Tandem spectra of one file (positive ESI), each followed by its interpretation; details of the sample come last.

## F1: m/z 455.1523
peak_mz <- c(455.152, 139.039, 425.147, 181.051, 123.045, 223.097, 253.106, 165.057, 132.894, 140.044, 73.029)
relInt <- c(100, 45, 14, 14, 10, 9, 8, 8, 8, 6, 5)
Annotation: By mass alone: 123.045 C7H7O2+, 73.029 C3H5O2+. Formula: undetermined. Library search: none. Elutes at 1.3 min.

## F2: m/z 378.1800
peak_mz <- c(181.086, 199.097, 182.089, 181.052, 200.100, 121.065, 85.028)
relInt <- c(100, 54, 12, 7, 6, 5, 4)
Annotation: Formula: undetermined. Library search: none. Elutes at 1.2 min.

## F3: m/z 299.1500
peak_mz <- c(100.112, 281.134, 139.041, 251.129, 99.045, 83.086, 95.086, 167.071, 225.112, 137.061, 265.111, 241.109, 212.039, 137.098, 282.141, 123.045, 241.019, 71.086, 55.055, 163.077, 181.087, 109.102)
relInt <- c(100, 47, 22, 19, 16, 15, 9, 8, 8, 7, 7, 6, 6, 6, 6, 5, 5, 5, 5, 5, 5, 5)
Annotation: By mass alone: 123.045 C7H7O2+, 100.112 C6H14N+, 99.045 C5H7O2+, 95.086 C7H11+, 83.086 C6H11+, 71.086 C5H11+, 55.055 C4H7+. Formula: undetermined. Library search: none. Elutes at 1.3 min.

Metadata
Organism: Homo sapiens
Instrument: Q Exactive
Preparation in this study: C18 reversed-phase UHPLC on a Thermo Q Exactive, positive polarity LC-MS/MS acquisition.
Material: feces
Method: C18 RP-UHPLC, positive mode, Q Exactive
Study: ONR HumanStudy
Keywords: Sleep
